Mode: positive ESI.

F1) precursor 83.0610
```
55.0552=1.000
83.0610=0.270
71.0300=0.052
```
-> Likely formula C4H6N2 ([M+H]+, ion C4H7N2+). Retention 11.8 min.

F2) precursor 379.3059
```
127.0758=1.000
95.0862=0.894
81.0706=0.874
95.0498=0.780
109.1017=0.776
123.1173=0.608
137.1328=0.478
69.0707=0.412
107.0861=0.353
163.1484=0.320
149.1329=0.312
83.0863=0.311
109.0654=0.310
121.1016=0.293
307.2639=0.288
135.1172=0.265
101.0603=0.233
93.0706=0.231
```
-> Best ion formula, uncertain: C20H43O6+. Another ion of the same compound would help confirm this. (p = 0.89). Retention 11.8 min.
Peak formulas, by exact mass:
  69.0707 C5H9+
  81.0706 C6H9+
  83.0863 C6H11+
  93.0706 C7H9+
  95.0498 C6H7O+
  95.0862 C7H11+
  101.0603 C5H9O2+
  107.0861 C8H11+
  109.0654 C7H9O+
  109.1017 C8H13+
  121.1016 C9H13+
  123.1173 C9H15+
  127.0758 C7H11O2+
  135.1172 C10H15+
  137.1328 C10H17+
  149.1329 C11H17+
  163.1484 C12H19+
  307.2639 C20H35O2+

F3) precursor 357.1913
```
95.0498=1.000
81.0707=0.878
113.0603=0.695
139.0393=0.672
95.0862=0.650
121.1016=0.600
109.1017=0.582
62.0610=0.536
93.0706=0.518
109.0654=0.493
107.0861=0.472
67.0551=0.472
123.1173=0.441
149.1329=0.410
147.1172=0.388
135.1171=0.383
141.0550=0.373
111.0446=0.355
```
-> Best ion formula, uncertain: C18H29O7+. The call may need more than this one scan. (p = 0.62). Retention 11.8 min.
Peak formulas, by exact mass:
  67.0551 C5H7+
  81.0707 C6H9+
  93.0706 C7H9+
  95.0498 C6H7O+
  95.0862 C7H11+
  107.0861 C8H11+
  109.0654 C7H9O+
  109.1017 C8H13+
  111.0446 C6H7O2+
  113.0603 C6H9O2+
  121.1016 C9H13+
  123.1173 C9H15+
  135.1171 C10H15+
  139.0393 C7H7O3+
  141.0550 C7H9O3+
  147.1172 C11H15+
  149.1329 C11H17+

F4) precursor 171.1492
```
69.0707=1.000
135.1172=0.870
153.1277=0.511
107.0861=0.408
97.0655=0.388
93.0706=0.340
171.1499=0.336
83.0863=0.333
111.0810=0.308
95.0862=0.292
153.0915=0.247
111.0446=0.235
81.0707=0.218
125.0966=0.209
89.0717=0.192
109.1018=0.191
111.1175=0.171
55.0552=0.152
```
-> Likely formula C9H18N2O ([M+H]+, ion C9H19N2O+). This scan alone may not settle the call. (p = 0.92). Retention 12.0 min.
Peak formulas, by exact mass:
  55.0552 C4H7+
  69.0707 C5H9+
  81.0707 C6H9+
  83.0863 C6H11+
  89.0717 C3H9N2O+
  93.0706 C7H9+
  95.0862 C7H11+
  97.0655 C6H9O+
  107.0861 C8H11+
  109.1018 C8H13+
  111.0810 C7H11O+
  111.1175 C8H15+
  125.0966 C8H13O+
  171.1499 C9H19N2O+ precursor
Chance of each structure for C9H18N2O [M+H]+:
  0.20 3-Cyclohexyl-1,1-dimethylurea, CN(C)C(=O)NC1CCCCC1
  0.80 something else

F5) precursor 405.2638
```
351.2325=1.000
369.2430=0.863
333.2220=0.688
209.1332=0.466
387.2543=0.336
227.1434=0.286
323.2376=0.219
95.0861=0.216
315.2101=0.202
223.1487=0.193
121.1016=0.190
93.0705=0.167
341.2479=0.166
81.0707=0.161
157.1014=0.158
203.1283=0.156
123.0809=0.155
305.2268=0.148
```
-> [M+H]+ of C24H36O5; a weak lead is 7alpha,12alpha-dihydroxy-3-oxochol-4-en-24-oate, CC(CCC(=O)O)C1CCC2C3C(O)CC4=CC(=O)CCC4(C)C3CC(O)C12C or something close to it. Class: Steroids and steroid derivatives. (p = 0.51). Retention 12.0 min.
Peak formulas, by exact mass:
  81.0707 C6H9+
  93.0705 C7H9+
  95.0861 C7H11+
  121.1016 C9H13+
  123.0809 C8H11O+
  157.1014 C12H13+
  203.1283 C10H19O4+
  209.1332 C16H17+
  227.1434 C16H19O+
  305.2268 C23H29+
  323.2376 C23H31O+
  333.2220 C24H29O+
  341.2479 C23H33O2+
  351.2325 C24H31O2+
  369.2430 C24H33O3+
  387.2543 C24H35O4+
Chance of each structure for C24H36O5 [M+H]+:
  0.18 7alpha,12alpha-dihydroxy-3-oxochol-4-en-24-oate, CC(CCC(=O)O)C1CCC2C3C(O)CC4=CC(=O)CCC4(C)C3CC(O)C12C
  0.12 3alpha,12alpha-Dihydroxy-6-oxo-5beta-chol-7-en-24-oic Acid, CC(CCC(=O)O)C1CCC2C3=CC(=O)C4CC(O)CCC4(C)C3CC(O)C21C
  0.70 something else

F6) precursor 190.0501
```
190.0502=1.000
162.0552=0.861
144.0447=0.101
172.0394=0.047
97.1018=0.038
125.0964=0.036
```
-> Likely formula C10H7NO3 ([M+H]+, ion C10H8NO3+). This scan alone may not settle the call. (p = 0.89). Retention 11.8 min.
Peak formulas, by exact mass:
  144.0447 C9H6NO+
  162.0552 C9H8NO2+
  172.0394 C10H6NO2+
  190.0502 C10H8NO3+ precursor
Chance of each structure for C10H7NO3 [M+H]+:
  0.18 8-hydroxy-2-quinolinecarboxylic acid, O=C(O)c1ccc2cccc(O)c2n1
  0.03 Kynurenic acid, O=C(O)c1cc(=O)c2ccccc2[nH]1
  0.79 something else

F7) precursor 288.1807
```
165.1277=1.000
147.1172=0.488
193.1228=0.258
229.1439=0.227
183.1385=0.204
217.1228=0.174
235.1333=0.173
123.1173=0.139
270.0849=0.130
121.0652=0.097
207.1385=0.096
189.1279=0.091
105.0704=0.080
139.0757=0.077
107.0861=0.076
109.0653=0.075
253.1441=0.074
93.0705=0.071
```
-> Best ion formula, uncertain: C14H26NO5+. (p = 0.72). Retention 11.7 min.
Peak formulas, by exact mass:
  93.0705 C7H9+
  105.0704 C8H9+
  107.0861 C8H11+
  109.0653 C7H9O+
  121.0652 C8H9O+
  123.1173 C9H15+
  139.0757 C8H11O2+
  147.1172 C11H15+
  165.1277 C11H17O+
  183.1385 C11H19O2+
  189.1279 C13H17O+
  193.1228 C12H17O2+
  207.1385 C13H19O2+
  217.1228 C14H17O2+
  229.1439 C12H21O4+
  235.1333 C14H19O3+
  253.1441 C14H21O4+

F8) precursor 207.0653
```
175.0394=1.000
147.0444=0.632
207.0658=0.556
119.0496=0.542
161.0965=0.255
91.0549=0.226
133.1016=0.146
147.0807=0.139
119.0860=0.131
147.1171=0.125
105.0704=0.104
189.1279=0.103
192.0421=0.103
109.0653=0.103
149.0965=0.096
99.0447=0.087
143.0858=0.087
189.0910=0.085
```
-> Likely Sinapic acid, COc1cc(C=CC(=O)O)cc(OC)c1O (C11H12O5, [M+H-H2O]+). Class: Cinnamic acids and derivatives. (p = 0.81). Retention 11.8 min.
Peak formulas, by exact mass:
  91.0549 C7H7+ benzyl/tropylium
  99.0447 C5H7O2+
  105.0704 C8H9+
  109.0653 C7H9O+
  119.0496 C8H7O+
  119.0860 C9H11+
  147.0444 C9H7O2+ coumaroyl acylium
  175.0394 C10H7O3+
  192.0421 C10H8O4+•
  207.0658 C11H11O4+ precursor
Chance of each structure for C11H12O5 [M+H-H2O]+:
  0.81 Sinapic acid, COc1cc(C=CC(=O)O)cc(OC)c1O
  0.19 something else

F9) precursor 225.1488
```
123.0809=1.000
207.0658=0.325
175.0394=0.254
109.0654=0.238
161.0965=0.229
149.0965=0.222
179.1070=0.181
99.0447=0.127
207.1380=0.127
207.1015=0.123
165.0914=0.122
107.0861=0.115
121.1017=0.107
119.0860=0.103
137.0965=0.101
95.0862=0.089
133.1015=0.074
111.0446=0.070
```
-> Likely formula C13H20O3 ([M+H]+, ion C13H21O3+). (p = 0.84). Retention 11.8 min.
Peak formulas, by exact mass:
  95.0862 C7H11+
  99.0447 C5H7O2+
  107.0861 C8H11+
  109.0654 C7H9O+
  111.0446 C6H7O2+
  119.0860 C9H11+
  121.1017 C9H13+
  123.0809 C8H11O+
  133.1015 C10H13+
  137.0965 C9H13O+
  149.0965 C10H13O+
  161.0965 C11H13O+
  165.0914 C10H13O2+
  179.1070 C11H15O2+
  207.1380 C13H19O2+

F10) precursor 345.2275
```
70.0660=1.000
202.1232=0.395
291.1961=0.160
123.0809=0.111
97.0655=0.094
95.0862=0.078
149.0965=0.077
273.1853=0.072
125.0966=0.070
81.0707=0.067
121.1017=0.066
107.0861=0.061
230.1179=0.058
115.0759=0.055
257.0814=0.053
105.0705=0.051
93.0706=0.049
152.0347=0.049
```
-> Precursor loses 3 H2O to 291.1961. Low-mass fragments fit 125.0966 C8H13O+, 123.0809 C8H11O+, 121.1017 C9H13+, 115.0759 C6H11O2+, 107.0861 C8H11+, 105.0705 C8H9+, 97.0655 C6H9O+, 95.0862 C7H11+, 81.0707 C6H9+, 70.0660 C4H8N+. Commonly read as 70.0660 (proline immonium), though other structures fit. Retention 11.9 min.

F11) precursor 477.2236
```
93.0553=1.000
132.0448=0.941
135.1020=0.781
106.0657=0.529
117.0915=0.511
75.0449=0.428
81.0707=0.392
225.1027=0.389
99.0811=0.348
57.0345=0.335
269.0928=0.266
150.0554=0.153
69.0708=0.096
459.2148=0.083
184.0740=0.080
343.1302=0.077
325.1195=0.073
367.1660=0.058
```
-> Likely formula C24H32N2O8 ([M+H]+, ion C24H33N2O8+). Class: Benzene and substituted derivatives. (p = 0.73). Retention 11.7 min.
Peak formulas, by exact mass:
  57.0345 C3H5O+
  69.0708 C5H9+
  75.0449 C3H7O2+
  81.0707 C6H9+
  93.0553 C3H9O3+
  99.0811 C6H11O+
  106.0657 C7H8N+
  117.0915 C6H13O2+
  132.0448 C8H6NO+
  135.1020 C6H15O3+
  150.0554 C8H8NO2+
  225.1027 C14H13N2O+
  269.0928 C15H13N2O3+
  343.1302 C18H19N2O5+
  367.1660 C21H23N2O4+
  459.2148 C24H31N2O7+

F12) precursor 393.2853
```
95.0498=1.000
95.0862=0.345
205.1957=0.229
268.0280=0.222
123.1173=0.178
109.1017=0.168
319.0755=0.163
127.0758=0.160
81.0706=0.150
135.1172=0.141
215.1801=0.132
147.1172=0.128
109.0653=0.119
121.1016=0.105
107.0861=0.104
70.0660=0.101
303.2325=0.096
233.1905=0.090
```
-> Low-mass fragments fit 147.1172 C11H15+, 135.1172 C10H15+, 123.1173 C9H15+, 121.1016 C9H13+, 109.1017 C8H13+, 109.0653 C7H9O+, 107.0861 C8H11+, 95.0862 C7H11+, 95.0498 C6H7O+, 81.0706 C6H9+, 70.0660 C4H8N+. Retention 11.8 min.

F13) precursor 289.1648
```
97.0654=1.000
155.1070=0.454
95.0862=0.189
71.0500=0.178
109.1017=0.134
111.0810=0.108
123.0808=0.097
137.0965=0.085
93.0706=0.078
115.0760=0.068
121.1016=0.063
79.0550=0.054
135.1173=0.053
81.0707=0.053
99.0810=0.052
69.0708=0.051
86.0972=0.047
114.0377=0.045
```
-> Best ion formula, uncertain: C14H25O6+. (p = 0.86). Retention 12.0 min.
Peak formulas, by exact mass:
  69.0708 C5H9+
  71.0500 C4H7O+
  79.0550 C6H7+
  81.0707 C6H9+
  93.0706 C7H9+
  95.0862 C7H11+
  97.0654 C6H9O+
  99.0810 C6H11O+
  109.1017 C8H13+
  111.0810 C7H11O+
  115.0760 C6H11O2+
  121.1016 C9H13+
  123.0808 C8H11O+
  135.1173 C10H15+
  137.0965 C9H13O+
  155.1070 C9H15O2+

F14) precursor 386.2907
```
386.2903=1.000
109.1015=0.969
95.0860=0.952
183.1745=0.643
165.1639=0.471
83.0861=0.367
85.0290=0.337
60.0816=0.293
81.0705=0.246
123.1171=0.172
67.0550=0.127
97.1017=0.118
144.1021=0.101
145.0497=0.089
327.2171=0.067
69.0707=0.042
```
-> Likely formula C21H39NO5 ([M+H]+, ion C21H40NO5+). (p = 0.84). Retention 11.9 min.
Peak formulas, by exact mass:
  60.0816 C3H10N+
  67.0550 C5H7+
  69.0707 C5H9+
  81.0705 C6H9+
  83.0861 C6H11+
  85.0290 C4H5O2+
  95.0860 C7H11+
  97.1017 C7H13+
  109.1015 C8H13+
  123.1171 C9H15+
  144.1021 C7H14NO2+
  145.0497 C6H9O4+
  165.1639 C12H21+
  183.1745 C12H23O+
  327.2171 C18H31O5+
  386.2903 C21H40NO5+ precursor

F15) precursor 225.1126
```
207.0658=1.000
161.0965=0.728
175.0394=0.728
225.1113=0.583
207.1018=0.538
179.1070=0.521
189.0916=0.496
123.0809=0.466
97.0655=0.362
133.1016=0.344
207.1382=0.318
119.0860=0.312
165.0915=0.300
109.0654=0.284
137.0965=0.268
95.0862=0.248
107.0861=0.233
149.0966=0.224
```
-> Precursor loses H2O to 207.1018, 2 H2O to 189.0916, CH2O2 to 179.1070, CH2O2 + H2O to 161.0965. Low-mass fragments fit 133.1016 C10H13+, 123.0809 C8H11O+, 119.0860 C9H11+, 109.0654 C7H9O+, 107.0861 C8H11+, 97.0655 C6H9O+, 95.0862 C7H11+. Retention 11.9 min.

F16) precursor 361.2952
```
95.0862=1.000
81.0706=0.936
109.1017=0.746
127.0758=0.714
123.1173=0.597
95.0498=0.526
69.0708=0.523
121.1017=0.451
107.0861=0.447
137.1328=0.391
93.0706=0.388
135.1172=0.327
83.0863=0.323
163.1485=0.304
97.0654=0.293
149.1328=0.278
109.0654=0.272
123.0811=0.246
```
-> Low-mass fragments fit 149.1328 C11H17+, 137.1328 C10H17+, 135.1172 C10H15+, 123.1173 C9H15+, 123.0811 C8H11O+, 121.1017 C9H13+, 109.1017 C8H13+, 109.0654 C7H9O+, 107.0861 C8H11+, 97.0654 C6H9O+, 95.0862 C7H11+, 95.0498 C6H7O+, 93.0706 C7H9+, 83.0863 C6H11+, 81.0706 C6H9+, 69.0708 C5H9+. Retention 11.7 min.

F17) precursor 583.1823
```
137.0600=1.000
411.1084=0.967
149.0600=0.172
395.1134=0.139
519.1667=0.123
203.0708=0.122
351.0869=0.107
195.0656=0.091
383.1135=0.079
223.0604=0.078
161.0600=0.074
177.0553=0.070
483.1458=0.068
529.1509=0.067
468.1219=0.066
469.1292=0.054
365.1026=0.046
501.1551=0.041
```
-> Likely formula C30H30O12 ([M+H]+, ion C30H31O12+). This scan alone may not settle the call. (p = 0.83). Retention 11.8 min.
Peak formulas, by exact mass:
  137.0600 C8H9O2+
  149.0600 C9H9O2+
  161.0600 C10H9O2+
  177.0553 C10H9O3+
  195.0656 C10H11O4+
  203.0708 C12H11O3+
  223.0604 C11H11O5+
  351.0869 C20H15O6+
  365.1026 C21H17O6+
  383.1135 C21H19O7+
  395.1134 C22H19O7+
  411.1084 C22H19O8+
  469.1292 C28H21O7+
  483.1458 C29H23O7+
  501.1551 C29H25O8+
  519.1667 C29H27O9+
  529.1509 C30H25O9+

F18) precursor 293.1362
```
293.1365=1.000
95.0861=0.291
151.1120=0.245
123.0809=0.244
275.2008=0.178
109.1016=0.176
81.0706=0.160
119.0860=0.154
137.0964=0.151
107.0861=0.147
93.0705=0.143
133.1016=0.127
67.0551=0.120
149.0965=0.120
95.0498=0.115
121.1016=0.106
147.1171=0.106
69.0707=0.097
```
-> Likely formula C14H22O5 ([M+Na]+, ion C14H22NaO5+). (p = 0.74). Retention 11.8 min.
Peak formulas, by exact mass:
  67.0551 C5H7+
  69.0707 C5H9+
  81.0706 C6H9+
  93.0705 C7H9+
  95.0498 C6H7O+
  95.0861 C7H11+
  107.0861 C8H11+
  109.1016 C8H13+
  119.0860 C9H11+
  121.1016 C9H13+
  123.0809 C8H11O+
  133.1016 C10H13+
  137.0964 C9H13O+
  147.1171 C11H15+
  149.0965 C10H13O+
  151.1120 C10H15O+
  293.1365 C14H22NaO5+ precursor

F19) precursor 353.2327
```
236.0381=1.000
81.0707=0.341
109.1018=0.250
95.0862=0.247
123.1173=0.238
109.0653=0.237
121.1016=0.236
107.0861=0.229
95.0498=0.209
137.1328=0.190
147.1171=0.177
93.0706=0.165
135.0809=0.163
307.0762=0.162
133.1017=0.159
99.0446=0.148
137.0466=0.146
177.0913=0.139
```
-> Likely formula C20H32O5 ([M+H]+, ion C20H33O5+). (p = 0.93). Retention 11.7 min.
Peak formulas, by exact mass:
  81.0707 C6H9+
  93.0706 C7H9+
  95.0498 C6H7O+
  95.0862 C7H11+
  99.0446 C5H7O2+
  107.0861 C8H11+
  109.0653 C7H9O+
  109.1018 C8H13+
  121.1016 C9H13+
  123.1173 C9H15+
  133.1017 C10H13+
  135.0809 C9H11O+
  137.1328 C10H17+
  147.1171 C11H15+
  177.0913 C11H13O2+

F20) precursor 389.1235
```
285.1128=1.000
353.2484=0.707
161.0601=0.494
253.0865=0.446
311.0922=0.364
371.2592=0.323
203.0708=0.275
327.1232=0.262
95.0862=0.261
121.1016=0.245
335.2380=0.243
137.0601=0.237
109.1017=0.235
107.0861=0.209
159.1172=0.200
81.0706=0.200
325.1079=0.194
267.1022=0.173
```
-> Likely formula C20H20O8 ([M+H]+, ion C20H21O8+). (p = 0.84). Retention 11.7 min.
Peak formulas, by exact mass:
  81.0706 C6H9+
  95.0862 C7H11+
  107.0861 C8H11+
  109.1017 C8H13+
  121.1016 C9H13+
  137.0601 C8H9O2+
  159.1172 C12H15+
  161.0601 C10H9O2+
  203.0708 C12H11O3+
  253.0865 C16H13O3+
  267.1022 C17H15O3+
  285.1128 C17H17O4+
  311.0922 C18H15O5+
  325.1079 C19H17O5+
  327.1232 C19H19O5+
Chance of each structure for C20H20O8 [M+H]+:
  0.11 COc1cc(C2OC(O)C3C(c4ccc(O)c(OC)c4)OC(=O)C23)ccc1O
  0.89 something else

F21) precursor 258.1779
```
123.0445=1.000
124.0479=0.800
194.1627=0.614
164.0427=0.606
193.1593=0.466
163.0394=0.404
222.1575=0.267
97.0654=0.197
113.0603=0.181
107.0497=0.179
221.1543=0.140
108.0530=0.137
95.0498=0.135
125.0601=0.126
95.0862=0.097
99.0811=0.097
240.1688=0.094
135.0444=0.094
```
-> Best ion formula, uncertain: C14H25O4+. The selected precursor is its M+1 isotope peak. Retention 12.0 min.

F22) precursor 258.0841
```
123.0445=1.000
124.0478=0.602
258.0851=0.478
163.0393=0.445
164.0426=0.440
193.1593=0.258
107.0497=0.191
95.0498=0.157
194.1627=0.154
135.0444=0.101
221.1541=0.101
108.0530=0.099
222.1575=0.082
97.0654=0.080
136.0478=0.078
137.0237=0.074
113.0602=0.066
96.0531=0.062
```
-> Low-mass fragments fit 113.0602 C6H9O2+, 107.0497 C7H7O+, 97.0654 C6H9O+, 95.0498 C6H7O+. Retention 12.0 min.

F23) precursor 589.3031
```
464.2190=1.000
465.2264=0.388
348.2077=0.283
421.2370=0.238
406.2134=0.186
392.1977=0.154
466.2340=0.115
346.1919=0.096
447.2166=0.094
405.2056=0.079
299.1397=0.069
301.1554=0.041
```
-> Likely formula C33H40N4O6 ([M+H]+, ion C33H41N4O6+). Class: Tetrapyrroles and derivatives. (p = 0.86). Retention 11.7 min.
Peak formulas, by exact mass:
  299.1397 C17H19N2O3+
  301.1554 C17H21N2O3+
  346.1919 C22H24N3O+
  348.2077 C22H26N3O+
  392.1977 C23H26N3O3+
  405.2056 C21H29N2O6+
  406.2134 C24H28N3O3+
  421.2370 C22H33N2O6+
  464.2190 C26H30N3O5+
  465.2264 C26H31N3O5+•
  466.2340 C26H32N3O5+
Chance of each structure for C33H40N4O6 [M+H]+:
  0.13 CC=C1C(=CC2=NC(=Cc3[nH]c(CC4NC(=O)C(CC)=C4C)c(C)c3CCC(=O)O)C(CCC(=O)O)=C2C)NC(=O)C1C (in silico)
  0.87 something else

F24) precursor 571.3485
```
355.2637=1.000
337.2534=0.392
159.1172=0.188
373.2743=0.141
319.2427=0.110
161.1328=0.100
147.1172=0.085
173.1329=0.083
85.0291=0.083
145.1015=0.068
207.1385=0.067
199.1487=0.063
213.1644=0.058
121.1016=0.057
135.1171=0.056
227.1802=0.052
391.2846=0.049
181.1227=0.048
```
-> Likely formula C30H50O10 ([M+H]+, ion C30H51O10+). Much of the strong signal is not assigned to this ion. Retention 12.0 min.

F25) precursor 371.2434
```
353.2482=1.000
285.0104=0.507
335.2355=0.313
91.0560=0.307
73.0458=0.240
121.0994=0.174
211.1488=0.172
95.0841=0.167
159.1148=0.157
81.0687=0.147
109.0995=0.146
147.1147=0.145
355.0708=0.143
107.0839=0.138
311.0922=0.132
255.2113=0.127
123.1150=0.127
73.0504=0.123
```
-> Best ion formula, uncertain: C20H35O6+. Another ion of the same compound would help confirm this. Much of the strong signal is not assigned to this ion. Retention 11.8 min.

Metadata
Sample origin: Mus musculus
MS platform: Q-Exactive
Study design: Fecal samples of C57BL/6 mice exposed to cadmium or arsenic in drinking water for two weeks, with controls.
Time: 2 weeks exposure
Method: nanoLC Q-Exactive positive DDA
Material: feces
Strain: C57BL/6
Medium: drinking water
Title: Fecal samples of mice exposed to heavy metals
